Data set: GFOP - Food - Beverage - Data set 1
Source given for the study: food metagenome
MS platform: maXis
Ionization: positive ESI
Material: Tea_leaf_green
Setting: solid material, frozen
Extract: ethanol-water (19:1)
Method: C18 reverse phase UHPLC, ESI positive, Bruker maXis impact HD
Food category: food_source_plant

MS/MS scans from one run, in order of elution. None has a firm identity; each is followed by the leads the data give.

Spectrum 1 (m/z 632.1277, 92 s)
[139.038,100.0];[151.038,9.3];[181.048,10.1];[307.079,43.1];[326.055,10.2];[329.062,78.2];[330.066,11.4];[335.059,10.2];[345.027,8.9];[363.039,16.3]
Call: Candidate ion formulas, none certain: C28H26NO16+ (score 0.10, explains 97%). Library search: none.

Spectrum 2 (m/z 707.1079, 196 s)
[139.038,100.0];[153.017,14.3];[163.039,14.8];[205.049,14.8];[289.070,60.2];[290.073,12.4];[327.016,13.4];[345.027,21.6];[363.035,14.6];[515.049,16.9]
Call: Candidate ion formulas, none certain: C30H27O20+ (score 0.48, explains 89%). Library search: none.

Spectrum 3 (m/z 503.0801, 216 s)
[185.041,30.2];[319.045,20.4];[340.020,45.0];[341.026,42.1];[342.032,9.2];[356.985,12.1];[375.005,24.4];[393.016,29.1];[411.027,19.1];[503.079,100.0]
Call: Likely Myricetin-3-O-galactoside, O=c1c(OC2OC(CO)C(O)C(O)C2O)c(-c2cc(O)c(O)c(O)c2)oc2cc(O)cc(O)c12 or a close isomer (C21H20O13, [M+Na]+). Estimated probability 0.75.
Fragment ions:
- m/z 185.041 C6H10NaO5+
- m/z 319.045 C15H11O8+
- m/z 411.027 C18H12NaO10+
- m/z 503.079 C21H20NaO13+ (precursor)

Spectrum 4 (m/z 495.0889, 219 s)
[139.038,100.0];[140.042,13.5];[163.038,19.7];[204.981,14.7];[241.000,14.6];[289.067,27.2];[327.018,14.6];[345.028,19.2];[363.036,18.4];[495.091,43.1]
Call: Candidate ion formulas, none certain: C21H23N2O8S2+ (score 0.08, explains 100%). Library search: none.

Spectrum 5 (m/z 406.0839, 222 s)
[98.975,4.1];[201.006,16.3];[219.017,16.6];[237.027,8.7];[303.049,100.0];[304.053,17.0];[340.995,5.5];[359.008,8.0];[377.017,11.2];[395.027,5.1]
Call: Candidate ion formulas, none certain: C12H24NO10S2+ (score 0.22, explains 77%). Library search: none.

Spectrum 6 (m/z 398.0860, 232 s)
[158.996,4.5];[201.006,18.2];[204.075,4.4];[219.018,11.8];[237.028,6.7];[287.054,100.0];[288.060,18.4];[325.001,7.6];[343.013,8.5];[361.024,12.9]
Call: Candidate ion formulas, none certain: C17H20NO8S+ (score 0.17, explains 85%). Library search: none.

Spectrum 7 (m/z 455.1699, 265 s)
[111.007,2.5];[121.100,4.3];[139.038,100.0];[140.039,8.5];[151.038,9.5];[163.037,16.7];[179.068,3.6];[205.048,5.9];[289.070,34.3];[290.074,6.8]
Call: Best ion formula, uncertain: C25H27O8+. Estimated probability 0.76.
Fragment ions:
- m/z 121.100 C9H13+
- m/z 139.038 C7H7O3+
- m/z 151.038 C8H7O3+
- m/z 163.037 C9H7O3+
- m/z 205.048 C11H9O4+
- m/z 289.070 C15H13O6+

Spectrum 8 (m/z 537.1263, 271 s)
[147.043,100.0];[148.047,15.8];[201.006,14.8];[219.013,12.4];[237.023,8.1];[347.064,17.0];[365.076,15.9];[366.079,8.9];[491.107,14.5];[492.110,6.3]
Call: Best ion formula, uncertain: C24H25O14+. A better scan would help confirm this. Estimated probability 0.72.
Fragment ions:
- m/z 147.043 C9H7O2+
- m/z 219.013 C7H7O8+
- m/z 237.023 C7H9O9+

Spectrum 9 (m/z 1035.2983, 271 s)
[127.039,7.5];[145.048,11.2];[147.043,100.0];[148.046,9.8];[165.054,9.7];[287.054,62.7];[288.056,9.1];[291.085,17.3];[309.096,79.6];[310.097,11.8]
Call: [M+H]+ of C47H54O26; a weak lead is CC1OC(OCC2OC(Oc3c(-c4ccc(O)cc4)oc4cc(O)cc(O)c4c3=O)C(OC(=O)C=Cc3ccc(O)cc3)C(OC3OCC(O)C(O)C3O)C2O)C(O)C(OC2OC(CO)C(O)C(O)C2O)C1O or something close to it. Estimated probability 0.53.
Fragment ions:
- m/z 127.039 C6H7O3+
- m/z 145.048 C6H9O4+
- m/z 147.043 C9H7O2+
- m/z 165.054 C9H9O3+
- m/z 287.054 C15H11O6+
- m/z 291.085 C15H15O6+
- m/z 309.096 C15H17O7+
Ranked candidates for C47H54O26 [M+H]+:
- CC1OC(OCC2OC(Oc3c(-c4ccc(O)cc4)oc4cc(O)cc(O)c4c3=O)C(OC(=O)C=Cc3ccc(O)cc3)C(OC3OCC(O)C(O)C3O)C2O)C(O)C(OC2OC(CO)C(O)C(O)C2O)C1O, p=40%
- CC1OC(OCC2OC(Oc3c(-c4ccc(O)cc4)oc4cc(O)cc(O)c4c3=O)C(OC(=O)C=Cc3ccc(O)cc3)C(OC3OC(CO)C(O)C(O)C3O)C2O)C(O)C(OC2OCC(O)C(O)C2O)C1O (in silico), p=4%
- something else, p=56%

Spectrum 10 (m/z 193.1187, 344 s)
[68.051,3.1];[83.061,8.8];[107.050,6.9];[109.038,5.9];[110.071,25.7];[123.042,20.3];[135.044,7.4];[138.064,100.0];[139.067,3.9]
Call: Formula: undetermined. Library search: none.

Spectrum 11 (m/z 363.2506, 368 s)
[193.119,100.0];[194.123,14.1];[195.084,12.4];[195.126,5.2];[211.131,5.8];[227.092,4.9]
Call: Ion formula C20H36NaO4+; adduct and structure open. A better scan would help confirm this. Estimated probability 0.92.
Fragment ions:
- m/z 193.119 C10H18NaO2+

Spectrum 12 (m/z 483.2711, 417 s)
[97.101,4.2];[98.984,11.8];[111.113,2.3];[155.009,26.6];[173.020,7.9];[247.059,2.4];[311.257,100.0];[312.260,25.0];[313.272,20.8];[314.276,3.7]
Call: Tentatively the lipid LPG 16:1 (C22H43O9P, [M+H]+). Estimated probability 0.57.
Fragment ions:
- m/z 97.101 C7H13+
- m/z 98.984 H4O4P+
- m/z 155.009 C3H8O5P+
- m/z 173.020 C3H10O6P+
- m/z 311.257 C19H35O3+
- m/z 313.272 C19H37O3+

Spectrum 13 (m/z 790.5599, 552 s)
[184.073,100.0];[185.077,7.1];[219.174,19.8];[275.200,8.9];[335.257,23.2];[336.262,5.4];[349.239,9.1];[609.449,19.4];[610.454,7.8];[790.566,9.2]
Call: Best ion formula, uncertain: C42H81NO10P+. Class: Glycerophospholipids. Estimated probability 0.77.
Fragment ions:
- m/z 184.073 C5H15NO4P+
- m/z 219.174 C15H23O+
- m/z 275.200 C18H27O2+
- m/z 335.257 C21H35O3+

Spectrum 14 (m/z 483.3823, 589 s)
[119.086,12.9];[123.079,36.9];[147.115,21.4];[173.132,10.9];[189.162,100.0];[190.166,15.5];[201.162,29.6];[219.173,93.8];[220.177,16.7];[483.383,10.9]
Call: C32H51O3+; most likely C32H50O3 as [M+H]+. No structure assigned. Estimated probability 0.79.
Fragment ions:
- m/z 119.086 C9H11+
- m/z 123.079 C8H11O+
- m/z 147.115 C11H15+
- m/z 173.132 C13H17+
- m/z 189.162 C14H21+
- m/z 201.162 C15H21+
- m/z 219.173 C15H23O+
- m/z 483.383 C32H51O3+ (precursor)
